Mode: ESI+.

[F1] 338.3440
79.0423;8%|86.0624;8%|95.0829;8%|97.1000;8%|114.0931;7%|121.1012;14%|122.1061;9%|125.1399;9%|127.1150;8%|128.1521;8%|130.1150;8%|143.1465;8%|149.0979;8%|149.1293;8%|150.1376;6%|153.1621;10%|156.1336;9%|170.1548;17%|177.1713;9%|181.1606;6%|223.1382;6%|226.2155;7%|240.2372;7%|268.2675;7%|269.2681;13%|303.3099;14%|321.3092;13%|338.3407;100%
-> Tentative composition C22H44NO+. A better scan would help confirm this. tR 6.9 min.

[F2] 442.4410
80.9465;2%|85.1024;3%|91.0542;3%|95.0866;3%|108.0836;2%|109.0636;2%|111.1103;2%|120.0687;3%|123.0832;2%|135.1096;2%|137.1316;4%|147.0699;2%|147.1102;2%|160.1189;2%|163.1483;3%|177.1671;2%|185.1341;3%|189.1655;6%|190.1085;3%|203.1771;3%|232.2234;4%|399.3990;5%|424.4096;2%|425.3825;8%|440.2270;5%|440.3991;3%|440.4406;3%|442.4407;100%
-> No confident formula. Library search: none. tR 7.2 min.

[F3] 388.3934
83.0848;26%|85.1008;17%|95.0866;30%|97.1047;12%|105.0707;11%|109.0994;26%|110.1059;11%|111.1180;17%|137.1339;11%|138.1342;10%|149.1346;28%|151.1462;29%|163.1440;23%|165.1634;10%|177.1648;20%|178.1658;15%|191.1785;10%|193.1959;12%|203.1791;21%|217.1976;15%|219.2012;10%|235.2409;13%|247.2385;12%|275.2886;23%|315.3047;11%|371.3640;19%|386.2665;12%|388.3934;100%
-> Ion formula C27H50N+; adduct and structure open. A better scan would help confirm this. tR 7.2 min.

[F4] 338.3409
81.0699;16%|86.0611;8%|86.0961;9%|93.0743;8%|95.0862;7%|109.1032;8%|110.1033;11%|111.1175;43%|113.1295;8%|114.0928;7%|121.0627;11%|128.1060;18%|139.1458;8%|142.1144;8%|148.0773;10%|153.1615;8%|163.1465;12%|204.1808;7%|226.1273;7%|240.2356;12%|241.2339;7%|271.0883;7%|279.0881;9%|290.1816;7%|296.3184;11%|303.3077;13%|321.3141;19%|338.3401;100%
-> Tentative composition C22H44NO+. tR 6.9 min.

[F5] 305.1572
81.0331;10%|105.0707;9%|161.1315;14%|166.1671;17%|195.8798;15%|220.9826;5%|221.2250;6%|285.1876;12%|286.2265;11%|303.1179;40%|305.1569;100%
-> No confident formula. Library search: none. tR 7.0 min.

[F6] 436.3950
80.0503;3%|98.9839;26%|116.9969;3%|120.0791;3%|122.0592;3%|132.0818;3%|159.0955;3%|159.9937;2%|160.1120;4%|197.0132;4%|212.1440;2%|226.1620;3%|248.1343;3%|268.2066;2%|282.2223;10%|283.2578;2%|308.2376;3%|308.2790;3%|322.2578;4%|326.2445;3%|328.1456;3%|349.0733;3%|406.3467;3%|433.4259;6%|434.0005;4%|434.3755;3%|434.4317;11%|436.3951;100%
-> No confident formula. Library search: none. tR 6.4 min.

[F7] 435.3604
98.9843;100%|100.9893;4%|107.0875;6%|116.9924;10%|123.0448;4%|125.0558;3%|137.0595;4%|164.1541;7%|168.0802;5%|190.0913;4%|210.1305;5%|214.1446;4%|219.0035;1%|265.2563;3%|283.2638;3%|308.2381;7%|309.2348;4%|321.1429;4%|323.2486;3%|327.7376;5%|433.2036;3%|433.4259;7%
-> [M+H]+ of C24H51O4P; a weak lead is Tris(2-ethylhexyl)phosphate, CCCCC(CC)COP(=O)(OCC(CC)CCCC)OCC(CC)CCCC or something close to it. Confidence 0.61. tR 7.2 min.
Peaks: 98.9843 = H4O4P+
Structure candidates for C24H51O4P [M+H]+, most likely first: Tris(2-ethylhexyl)phosphate, CCCCC(CC)COP(=O)(OCC(CC)CCCC)OCC(CC)CCCC 0.44 | trioctyl phosphate, CCCCCCCCOP(=O)(OCCCCCCCC)OCCCCCCCC 0.04 | didodecyl hydrogen phosphate, CCCCCCCCCCCCOP(=O)(O)OCCCCCCCCCCCC 0.03 | tetracosyl dihydrogen phosphate, CCCCCCCCCCCCCCCCCCCCCCCCOP(=O)(O)O 0.03 | none of these 0.46

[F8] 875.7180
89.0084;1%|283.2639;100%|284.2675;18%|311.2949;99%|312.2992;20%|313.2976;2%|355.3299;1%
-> [M+H]+ of C50H98O11; a weak lead is CCCCCCCCCCCCCCCCCC(=O)OCCOCCOCCOCCOCCOCCOCCOCCOC(=O)CCCCCCCCCCCCCCC or something close to it. Confidence 0.51. tR 6.8 min.
Peaks: 283.2639 = C18H35O2+ | 311.2949 = C20H39O2+
Structure candidates for C50H98O11 [M+H]+, most likely first: CCCCCCCCCCCCCCCCCC(=O)OCCOCCOCCOCCOCCOCCOCCOCCOC(=O)CCCCCCCCCCCCCCC 0.40 | none of these 0.60

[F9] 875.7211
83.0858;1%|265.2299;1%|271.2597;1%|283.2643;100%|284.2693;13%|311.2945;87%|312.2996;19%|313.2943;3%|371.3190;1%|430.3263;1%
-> [M+H]+ of C50H98O11; a weak lead is CCCCCCCCCCCCCCCCCC(=O)OCCOCCOCCOCCOCCOCCOCCOCCOC(=O)CCCCCCCCCCCCCCC or something close to it. Confidence 0.51. tR 6.7 min.
Peaks: 283.2643 = C18H35O2+ | 311.2945 = C20H39O2+
Structure candidates for C50H98O11 [M+H]+, most likely first: CCCCCCCCCCCCCCCCCC(=O)OCCOCCOCCOCCOCCOCCOCCOCCOC(=O)CCCCCCCCCCCCCCC 0.40 | none of these 0.60

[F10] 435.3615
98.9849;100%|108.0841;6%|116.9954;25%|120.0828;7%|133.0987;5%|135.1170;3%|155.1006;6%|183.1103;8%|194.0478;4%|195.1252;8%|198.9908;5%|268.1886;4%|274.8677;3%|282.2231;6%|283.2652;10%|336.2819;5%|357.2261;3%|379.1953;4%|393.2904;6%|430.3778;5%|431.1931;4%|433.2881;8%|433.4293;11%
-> Tentatively Tris(2-ethylhexyl)phosphate, CCCCC(CC)COP(=O)(OCC(CC)CCCC)OCC(CC)CCCC (C24H51O4P, [M+H]+). Class: Organic phosphoric acids and derivatives. A better scan would help confirm this. Confidence 0.52. tR 7.1 min.
Peaks: 98.9849 = H4O4P+
Structure candidates for C24H51O4P [M+H]+, most likely first: Tris(2-ethylhexyl)phosphate, CCCCC(CC)COP(=O)(OCC(CC)CCCC)OCC(CC)CCCC 0.52 | trioctyl phosphate, CCCCCCCCOP(=O)(OCCCCCCCC)OCCCCCCCC 0.12 | tris(6-methylheptan-2-yl) phosphate, CC(C)CCCC(C)OP(=O)(OC(C)CCCC(C)C)OC(C)CCCC(C)C 0.05 | trioctan-4-yl phosphate, CCCCC(CCC)OP(=O)(OC(CCC)CCCC)OC(CCC)CCCC 0.04 | tris(5-methylheptyl) phosphate, CCC(C)CCCCOP(=O)(OCCCCC(C)CC)OCCCCC(C)CC 0.04 | none of these 0.23

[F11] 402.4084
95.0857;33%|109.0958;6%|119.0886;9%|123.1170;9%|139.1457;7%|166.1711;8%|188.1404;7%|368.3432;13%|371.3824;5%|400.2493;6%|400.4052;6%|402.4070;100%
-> Tentative composition C28H52N+. tR 6.8 min.

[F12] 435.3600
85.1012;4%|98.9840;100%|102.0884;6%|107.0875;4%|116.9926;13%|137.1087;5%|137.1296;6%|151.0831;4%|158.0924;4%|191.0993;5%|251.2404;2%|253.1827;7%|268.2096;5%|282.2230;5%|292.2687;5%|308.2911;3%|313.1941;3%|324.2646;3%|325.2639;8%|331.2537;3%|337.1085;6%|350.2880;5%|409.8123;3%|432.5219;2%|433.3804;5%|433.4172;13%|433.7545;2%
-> Tentative composition C24H52O4P+. Class: Organic phosphoric acids and derivatives. Confidence 0.89. tR 7.1 min.
Peaks: 85.1012 = C6H13+ | 98.9840 = H4O4P+
Structure candidates for C24H51O4P [M+H]+, most likely first: Tris(2-ethylhexyl)phosphate, CCCCC(CC)COP(=O)(OCC(CC)CCCC)OCC(CC)CCCC 0.32 | didodecyl hydrogen phosphate, CCCCCCCCCCCCOP(=O)(O)OCCCCCCCCCCCC 0.06 | trioctyl phosphate, CCCCCCCCOP(=O)(OCCCCCCCC)OCCCCCCCC 0.04 | tetracosyl dihydrogen phosphate, CCCCCCCCCCCCCCCCCCCCCCCCOP(=O)(O)O 0.03 | none of these 0.55

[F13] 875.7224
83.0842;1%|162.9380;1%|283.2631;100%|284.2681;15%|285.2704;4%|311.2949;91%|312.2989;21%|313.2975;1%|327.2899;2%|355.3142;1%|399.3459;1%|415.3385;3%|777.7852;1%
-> [M+H]+ of C50H98O11; a weak lead is CCCCCCCCCCCCCCCCCC(=O)OCCOCCOCCOCCOCCOCCOCCOCCOC(=O)CCCCCCCCCCCCCCC or something close to it. Confidence 0.51. tR 6.7 min.
Peaks: 283.2631 = C18H35O2+ | 311.2949 = C20H39O2+
Structure candidates for C50H98O11 [M+H]+, most likely first: CCCCCCCCCCCCCCCCCC(=O)OCCOCCOCCOCCOCCOCCOCCOCCOC(=O)CCCCCCCCCCCCCCC 0.40 | none of these 0.60

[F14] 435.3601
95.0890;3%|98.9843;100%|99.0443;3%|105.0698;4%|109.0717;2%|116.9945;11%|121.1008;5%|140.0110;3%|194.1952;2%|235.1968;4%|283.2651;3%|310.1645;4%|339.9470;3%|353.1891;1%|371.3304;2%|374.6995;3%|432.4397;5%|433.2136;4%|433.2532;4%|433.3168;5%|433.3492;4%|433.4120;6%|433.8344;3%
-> C24H52O4P+; most likely C24H51O4P as [M+H]+. No structure assigned. Class: Organic phosphoric acids and derivatives. Confidence 0.89. tR 7.2 min.
Peaks: 98.9843 = H4O4P+ | 121.1008 = C9H13+
Structure candidates for C24H51O4P [M+H]+, most likely first: Tris(2-ethylhexyl)phosphate, CCCCC(CC)COP(=O)(OCC(CC)CCCC)OCC(CC)CCCC 0.30 | trioctyl phosphate, CCCCCCCCOP(=O)(OCCCCCCCC)OCCCCCCCC 0.14 | tris(6-methylheptan-2-yl) phosphate, CC(C)CCCC(C)OP(=O)(OC(C)CCCC(C)C)OC(C)CCCC(C)C 0.06 | trioctan-4-yl phosphate, CCCCC(CCC)OP(=O)(OC(CCC)CCCC)OC(CCC)CCCC 0.04 | tris(5-methylheptyl) phosphate, CCC(C)CCCCOP(=O)(OCCCCC(C)CC)OCCCCC(C)CC 0.04 | none of these 0.42

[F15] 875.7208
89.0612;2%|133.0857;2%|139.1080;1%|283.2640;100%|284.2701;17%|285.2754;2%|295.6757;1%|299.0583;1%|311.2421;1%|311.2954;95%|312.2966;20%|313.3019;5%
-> [M+H]+ of C50H98O11; a weak lead is CCCCCCCCCCCCCCCCCC(=O)OCCOCCOCCOCCOCCOCCOCCOCCOC(=O)CCCCCCCCCCCCCCC or something close to it. Confidence 0.51. tR 6.8 min.
Peaks: 283.2640 = C18H35O2+ | 311.2954 = C20H39O2+
Structure candidates for C50H98O11 [M+H]+, most likely first: CCCCCCCCCCCCCCCCCC(=O)OCCOCCOCCOCCOCCOCCOCCOCCOC(=O)CCCCCCCCCCCCCCC 0.40 | none of these 0.60

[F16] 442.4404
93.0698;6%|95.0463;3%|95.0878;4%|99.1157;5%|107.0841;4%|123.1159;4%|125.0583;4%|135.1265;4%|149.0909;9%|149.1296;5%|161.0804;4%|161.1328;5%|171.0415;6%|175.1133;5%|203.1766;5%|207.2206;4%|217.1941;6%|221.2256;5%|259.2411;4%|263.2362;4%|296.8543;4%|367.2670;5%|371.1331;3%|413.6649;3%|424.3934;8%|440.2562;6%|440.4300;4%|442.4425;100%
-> No confident formula. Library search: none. tR 7.1 min.

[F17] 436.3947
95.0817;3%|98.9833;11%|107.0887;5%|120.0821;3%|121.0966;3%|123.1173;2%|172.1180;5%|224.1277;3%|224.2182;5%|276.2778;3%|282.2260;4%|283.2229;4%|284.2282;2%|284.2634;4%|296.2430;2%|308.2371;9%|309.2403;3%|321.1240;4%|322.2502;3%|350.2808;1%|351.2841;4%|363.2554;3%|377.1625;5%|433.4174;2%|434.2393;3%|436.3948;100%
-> No confident formula. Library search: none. tR 6.5 min.

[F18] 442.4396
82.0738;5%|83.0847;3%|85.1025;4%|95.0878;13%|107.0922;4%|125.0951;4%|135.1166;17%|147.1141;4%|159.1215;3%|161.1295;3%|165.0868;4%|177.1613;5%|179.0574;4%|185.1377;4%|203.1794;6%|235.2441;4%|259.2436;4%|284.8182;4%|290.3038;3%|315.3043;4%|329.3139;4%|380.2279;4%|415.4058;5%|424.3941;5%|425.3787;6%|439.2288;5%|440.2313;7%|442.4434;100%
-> No confident formula. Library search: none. tR 7.2 min.

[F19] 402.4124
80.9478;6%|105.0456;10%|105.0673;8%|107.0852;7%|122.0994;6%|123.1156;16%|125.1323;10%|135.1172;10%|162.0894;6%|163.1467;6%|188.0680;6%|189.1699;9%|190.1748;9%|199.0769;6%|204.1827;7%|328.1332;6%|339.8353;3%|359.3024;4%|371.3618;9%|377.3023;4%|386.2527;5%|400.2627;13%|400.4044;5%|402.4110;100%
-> No confident formula. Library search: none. tR 6.8 min.

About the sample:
Acquired on: maXis
Run details: run type: blank
Title: AMG 500 09202016
Repository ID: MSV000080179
